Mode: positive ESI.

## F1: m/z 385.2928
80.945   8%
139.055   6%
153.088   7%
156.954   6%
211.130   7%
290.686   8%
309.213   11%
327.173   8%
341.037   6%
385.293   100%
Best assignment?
Tentative composition C22H41O5+. A better scan would help confirm this. RT = 1062 s

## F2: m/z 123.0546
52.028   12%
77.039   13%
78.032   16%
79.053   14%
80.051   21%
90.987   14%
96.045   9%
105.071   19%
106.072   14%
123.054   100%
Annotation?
Precursor loses HCN to 96.045. Small ions: 96.045 C5H6NO+. RT = 774 s

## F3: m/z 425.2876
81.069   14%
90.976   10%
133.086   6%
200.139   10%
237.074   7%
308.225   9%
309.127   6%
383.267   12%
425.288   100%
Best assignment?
Tentative composition C22H42NaO6+. RT = 1146 s

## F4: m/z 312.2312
105.044   6%
144.045   6% C9H6NO+ (loss of C12H24)
158.058   9%
159.069   38% C10H9NO+•
160.070   8%
172.077   47% C11H10NO+ (loss of C10H20)
173.082   7%
183.070   7%
186.094   5%
312.232   100% C21H30NO+ (precursor)
Best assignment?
Ion C21H30NO+, likely [M+H]+ of C21H29NO; structure open. Likely class: Quinolines and derivatives. RT = 987 s.
Structure candidates for C21H29NO [M+H]+, most likely first: 2-(3'-(2'-hexylcyclopropyl)propyl)-4-hydroxyquinoline, CCCCCCC1CC1CCCc1cc(=O)c2ccccc2[nH]1: 8% | CCCCCCCCCC=CCc1cc(=O)c2ccccc2[nH]1 (in silico): 7% | something else: 85%

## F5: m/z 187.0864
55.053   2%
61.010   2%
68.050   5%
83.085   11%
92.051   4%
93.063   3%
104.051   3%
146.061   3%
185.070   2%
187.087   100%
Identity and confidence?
Tentative composition C11H11N2O+. RT = 1090 s

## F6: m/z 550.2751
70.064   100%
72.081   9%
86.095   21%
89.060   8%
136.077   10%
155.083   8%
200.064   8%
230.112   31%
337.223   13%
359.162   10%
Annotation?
Small ions: 89.060 C4H9O2+, 72.081 C4H10N+. RT = 695 s

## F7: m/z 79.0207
46.995   14% CH3S+ (loss of CH4O)
61.009   21%
62.990   25% CH3OS+ (loss of CH4)
63.997   100%
64.969   9%
64.998   8%
73.980   11%
79.021   27% C2H7OS+ (precursor)
Which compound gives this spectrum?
Likely Dimethyl sulfoxide, C[S+](C)[O-] (C2H6OS, [M+H]+). RT = 936 s.
Structure candidates for C2H6OS [M+H]+, most likely first: Dimethyl sulfoxide, C[S+](C)[O-]: 76% | something else: 24%

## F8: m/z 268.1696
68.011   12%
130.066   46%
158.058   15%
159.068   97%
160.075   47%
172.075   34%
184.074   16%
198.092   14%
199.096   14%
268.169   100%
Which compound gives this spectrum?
Ion formula C18H22NO+; adduct and structure open. A better scan would help confirm this. RT = 776 s

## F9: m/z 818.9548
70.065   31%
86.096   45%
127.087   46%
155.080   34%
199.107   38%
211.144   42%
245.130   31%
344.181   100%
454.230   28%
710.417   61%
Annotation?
Small ions: 127.087 C6H11N2O+, 70.065 C4H8N+. Often a marker: 70.065 (proline immonium); isomers are possible. RT = 704 s

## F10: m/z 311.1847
57.070   34% C4H9+
58.072   15%
105.045   11%
120.927   12%
153.056   14%
181.051   13% C9H9O4+ (loss of C8H18O)
209.118   100% C12H17O3+ (loss of C5H10O2)
210.124   16%
219.103   11%
237.112   28% C13H17O4+ (loss of C4H10O)
Identity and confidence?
Ion C17H27O5+, likely [M+H]+ of C17H26O5; structure open. A better scan would help confirm this. RT = 805 s

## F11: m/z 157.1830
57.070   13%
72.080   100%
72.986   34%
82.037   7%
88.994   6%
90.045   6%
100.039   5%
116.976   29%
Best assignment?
No annotation. RT = 818 s

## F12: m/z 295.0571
90.976   8%
114.037   16% C5H8NS+ (loss of C8H7NO2S)
116.019   11%
130.032   100% C5H8NOS+ (loss of C8H7NOS)
131.036   10%
142.032   29% C6H8NOS+ (loss of C7H7NOS)
175.089   11%
176.021   20%
178.032   8% C9H8NOS+ (loss of C4H7NOS)
295.057   22% C13H15N2O2S2+ (precursor)
Best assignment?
Ion C13H15N2O2S2+, likely [M+H]+ of C13H14N2O2S2; structure open. RT = 773 s.
Structure candidates for C13H14N2O2S2 [M+H]+, most likely first: CN1C(=O)CSC1C1CSC(c2ccccc2O)=N1 (in silico): 19% | something else: 81%

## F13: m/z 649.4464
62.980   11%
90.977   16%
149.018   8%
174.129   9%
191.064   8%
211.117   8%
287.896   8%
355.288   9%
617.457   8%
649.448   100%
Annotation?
Small ions: 174.129 C12H16N+. RT = 1060 s

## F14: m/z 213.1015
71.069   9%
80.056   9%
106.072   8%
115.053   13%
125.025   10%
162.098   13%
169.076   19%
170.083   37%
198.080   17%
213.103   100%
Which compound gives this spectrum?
Ion formula C13H13N2O+; adduct and structure open. A better scan would help confirm this. RT = 882 s

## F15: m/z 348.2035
57.032   11%
69.033   13% C4H5O+
70.037   13%
113.060   100% C6H9O2+
135.084   8%
136.051   12%
187.150   8%
214.952   6%
260.132   12%
315.103   6%
Which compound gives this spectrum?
Tentative composition C16H30NO7+. A better scan would help confirm this. RT = 771 s.
Structure candidates for C16H26O7 [M+NH4]+, most likely first: Tetraethylene glycol dimethacrylate, C=C(C)C(=O)OCCOCCOCCOCCOC(=O)C(=C)C: 27% | something else: 73%

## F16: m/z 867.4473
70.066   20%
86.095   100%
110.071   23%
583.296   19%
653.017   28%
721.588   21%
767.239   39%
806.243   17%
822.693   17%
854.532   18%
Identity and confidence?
Small ions: 110.071 C5H8N3+, 70.066 C4H8N+. Often a marker: 110.071 (histidine immonium), 70.066 (proline immonium); isomers are possible. RT = 734 s

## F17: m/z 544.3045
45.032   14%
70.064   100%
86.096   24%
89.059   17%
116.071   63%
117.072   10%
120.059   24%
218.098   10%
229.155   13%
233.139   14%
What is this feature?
Small ions: 116.071 C5H10NO2+, 89.059 C4H9O2+, 86.096 C5H12N+. Often a marker: 89.059 (polyethylene glycol unit), 86.096 (leucine or isoleucine immonium); isomers are possible. RT = 696 s

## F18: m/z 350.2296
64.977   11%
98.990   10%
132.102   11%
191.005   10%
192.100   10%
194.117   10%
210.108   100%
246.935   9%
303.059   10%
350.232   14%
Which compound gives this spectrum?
Tentative composition C18H33NNaO4+. A better scan would help confirm this. RT = 975 s

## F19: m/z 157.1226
53.038   13% C4H5+ (loss of C5H12O2)
55.054   42% C4H7+ (loss of C5H10O2)
57.070   12% C4H9+ (loss of C5H8O2)
59.049   39% C3H7O+ (loss of C6H10O)
69.069   51% C5H9+ (loss of C4H8O2)
72.986   23%
81.069   12% C6H9+ (loss of C3H8O2)
97.101   100% C7H13+ (loss of C2H4O2)
111.117   18% C8H15+ (loss of CH2O2)
115.112   13% C7H15O+ (loss of C2H2O)
Annotation?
Ion C9H17O2+, likely [M+H]+ of C9H16O2; structure open. Likely class: Lactones. RT = 910 s

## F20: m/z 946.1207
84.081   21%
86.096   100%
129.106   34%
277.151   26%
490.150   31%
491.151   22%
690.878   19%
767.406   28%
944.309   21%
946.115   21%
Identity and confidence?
Small ions: 86.096 C5H12N+, 84.081 C5H10N+. Often a marker: 86.096 (leucine or isoleucine immonium), 84.081 (lysine or pipecolate immonium); isomers are possible. RT = 745 s

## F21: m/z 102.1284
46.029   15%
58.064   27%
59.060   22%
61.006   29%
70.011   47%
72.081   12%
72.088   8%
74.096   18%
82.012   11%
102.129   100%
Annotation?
Small ions: 72.081 C4H10N+. RT = 1040 s

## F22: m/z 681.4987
81.018   52% CH5O4+
94.027   8% C3H5NNaO+
150.089   9% C7H13NNaO+
165.113   100% C7H17O4+
166.117   16%
192.100   5% C9H15NNaO2+
194.115   81% C9H17NNaO2+
195.120   12%
210.111   19% C9H17NNaO3+
352.244   12%
What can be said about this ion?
Tentative composition C36H70N2NaO8+. This ion alone may not settle the call. RT = 1069 s

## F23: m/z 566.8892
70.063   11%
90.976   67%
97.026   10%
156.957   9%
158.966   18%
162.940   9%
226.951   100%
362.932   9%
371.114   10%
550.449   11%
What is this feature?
Likely inorganic or metal-containing ion. RT = 1145 s

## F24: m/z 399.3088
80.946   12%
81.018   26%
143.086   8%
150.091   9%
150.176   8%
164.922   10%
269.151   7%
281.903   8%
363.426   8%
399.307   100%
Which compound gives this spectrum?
Small ions: 143.086 C11H11+. RT = 1146 s

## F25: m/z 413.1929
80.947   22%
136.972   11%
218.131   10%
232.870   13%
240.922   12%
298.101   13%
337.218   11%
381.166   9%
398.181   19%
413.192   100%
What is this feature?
Tentative composition C22H30NaO6+. RT = 952 s

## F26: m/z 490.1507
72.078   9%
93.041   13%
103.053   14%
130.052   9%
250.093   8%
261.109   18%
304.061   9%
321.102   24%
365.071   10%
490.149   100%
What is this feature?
No annotation. RT = 743 s

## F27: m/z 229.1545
55.052   10%
57.069   39% C4H9+ (loss of C7H12N2O3)
59.049   54% C3H7O+ (loss of C8H14N2O2)
61.028   12% C2H5O2+ (loss of C9H16N2O)
82.066   16% C5H8N+ (loss of C6H13NO3)
83.048   12% C5H7O+ (loss of C6H14N2O2)
85.064   15% C5H9O+ (loss of C6H12N2O2)
117.969   12%
128.071   60% C6H10NO2+ (loss of C5H11NO)
145.097   100% C6H13N2O2+ (loss of C5H8O)
Best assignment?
Ion C11H21N2O3+, likely [M+H]+ of C11H20N2O3; structure open. A better scan would help confirm this. RT = 797 s

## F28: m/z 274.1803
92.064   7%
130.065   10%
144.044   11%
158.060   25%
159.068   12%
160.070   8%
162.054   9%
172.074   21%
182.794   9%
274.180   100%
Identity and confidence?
Ion formula C17H24NO2+; adduct and structure open. RT = 848 s

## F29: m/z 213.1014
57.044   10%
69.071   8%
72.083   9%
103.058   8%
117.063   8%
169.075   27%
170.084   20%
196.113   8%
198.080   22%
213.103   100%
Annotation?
Ion formula C13H13N2O+; adduct and structure open. A better scan would help confirm this. RT = 1132 s

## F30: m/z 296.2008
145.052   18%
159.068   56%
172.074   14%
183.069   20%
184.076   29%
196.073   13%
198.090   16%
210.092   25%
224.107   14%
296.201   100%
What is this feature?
Tentative formulas, best first: C20H26NO+ (score 0.76, explains 53%). The first would be C20H25NO as [M+H]+. Assuming C20H26NO+: fragment formulas: 224.107 C15H14NO+, 210.092 C14H12NO+, 184.076 C12H10NO+. RT = 931 s

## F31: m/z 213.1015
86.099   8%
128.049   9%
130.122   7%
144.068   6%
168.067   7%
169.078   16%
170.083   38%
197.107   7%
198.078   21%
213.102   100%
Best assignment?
Ion formula C13H13N2O+; adduct and structure open. A better scan would help confirm this. RT = 1047 s

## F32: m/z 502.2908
55.054   8% C4H7+
120.966   24%
164.005   9%
195.002   9%
339.289   9%
441.242   9%
459.247   100% C21H41NaO7P+ (loss of C2H5N)
460.253   21%
461.254   13%
502.292   37% C23H46NNaO7P+ (precursor)
What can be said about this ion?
Likely the lipid LPE 18:1 (C23H46NO7P, [M+Na]+). A better scan would help confirm this. RT = 1023 s

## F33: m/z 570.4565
45.033   22% C2H5O+
89.060   66% C4H9O2+
99.117   8% C7H15+
133.086   100% C6H13O3+
166.118   11%
175.034   10%
208.110   9%
242.096   10%
254.180   11%
540.299   11%
Identity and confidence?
Tentative composition C29H64NO9+. RT = 1110 s

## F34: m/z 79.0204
61.010   6%
62.017   20%
62.990   12% CH3OS+ (loss of CH4)
63.998   100%
65.002   9%
77.040   5%
79.021   50% C2H7OS+ (precursor)
Which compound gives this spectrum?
Ion formula C2H7OS+; adduct and structure open. RT = 1065 s.
Structure candidates for C2H6OS [M+H]+, most likely first: Dimethyl sulfoxide, C[S+](C)[O-]: 9% | 2-Mercaptoethanol, OCCS: 7% | methylsulfanyloxymethane, COSC: 4% | C=S(C)O: 4% | 1-sulfanylethanol, CC(O)S: 4% | something else: 72%

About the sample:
Source: Pseudomonas aeruginosa
MS platform: timsTOF Pro
Medium: LB medium
Material: bacterial cell pellet
Method: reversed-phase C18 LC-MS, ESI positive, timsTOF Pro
Extract: methanol
Strain: isolate F2165
Time: grown to OD600 about 2
Study: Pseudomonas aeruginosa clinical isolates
